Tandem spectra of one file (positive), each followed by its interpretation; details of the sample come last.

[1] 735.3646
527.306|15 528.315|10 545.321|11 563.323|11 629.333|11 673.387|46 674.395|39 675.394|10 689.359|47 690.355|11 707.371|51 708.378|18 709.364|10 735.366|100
Mass differences fit CO to 707.371, CH2O2 to 689.359. RT 5.2 min.

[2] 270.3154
156.173|5 158.190|38[C10H24N+] 159.192|6 206.928|3 270.315|100[C18H40N+ precursor]
Ion formula probably C18H40N+. May be an in-source fragment. RT 6.8 min.

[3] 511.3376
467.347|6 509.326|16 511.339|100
Ion formula probably C30H48NaO5+. This scan alone may not settle the call. RT 6.2 min.

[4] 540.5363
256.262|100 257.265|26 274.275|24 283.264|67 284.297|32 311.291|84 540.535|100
Ion formula probably C34H70NO3+. This scan alone may not settle the call. RT 9.0 min.

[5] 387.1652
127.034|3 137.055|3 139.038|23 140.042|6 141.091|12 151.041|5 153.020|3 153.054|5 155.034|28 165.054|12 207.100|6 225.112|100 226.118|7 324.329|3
Mass differences fit C6H10O5 to 225.112. Low-mass fragments fit 153.054 C8H9O3+, 141.091 C8H13O2+. RT 5.3 min.

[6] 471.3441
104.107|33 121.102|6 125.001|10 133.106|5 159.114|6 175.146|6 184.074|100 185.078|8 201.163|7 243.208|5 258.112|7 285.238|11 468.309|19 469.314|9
Low-mass fragments fit 121.102 C9H13+, 104.107 C5H14NO+. Commonly read as 104.107 (choline), though other structures fit. RT 6.5 min.

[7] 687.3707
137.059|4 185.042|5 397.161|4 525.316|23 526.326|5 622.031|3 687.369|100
Likely formula C36H56O11 ([M+Na]+, ion C36H56NaO11+). RT 4.9 min.

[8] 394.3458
134.096|12[C9H12N+] 135.100|2 149.024|4 322.257|7 323.261|4[C23H33N+•] 394.347|100[C28H44N+ precursor]
Tentatively DODPA, CC(C)(C)CC(C)(C)c1ccc(Nc2ccc(C(C)(C)CC(C)(C)C)cc2)cc1 (C28H43N, [M+H]+). Likely class: Benzene and substituted derivatives. RT 10.5 min.
Structure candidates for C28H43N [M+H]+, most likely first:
DODPA, CC(C)(C)CC(C)(C)c1ccc(Nc2ccc(C(C)(C)CC(C)(C)C)cc2)cc1 (54%)
CCCCCC(C)(C)c1ccc(Nc2ccc(C(C)(C)CCCCC)cc2)cc1 (7%)
CCC(C)(C)C(C)(C)c1ccc(Nc2ccc(C(C)(C)C(C)(C)CC)cc2)cc1 (3%)
something else (36%)

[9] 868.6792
146.979|4 184.073|100[C5H15NO4P+] 185.074|13 605.549|8[C39H73O4+] 606.552|4 685.609|4 687.637|9 688.632|3 868.687|16[C50H95NO8P+ precursor]
Probably PC 42:3, C50H94NO8P, as [M+H]+. RT 9.9 min.

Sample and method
Source given for the study: food metagenome
Mass spectrometer: maXis
Preparation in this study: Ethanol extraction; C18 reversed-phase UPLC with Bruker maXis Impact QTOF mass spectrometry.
Material: food
Extract: ethanol
Method: C18 RP-UPLC, Bruker maXis Impact QTOF
Study: ONR - Human Diet - QTOF
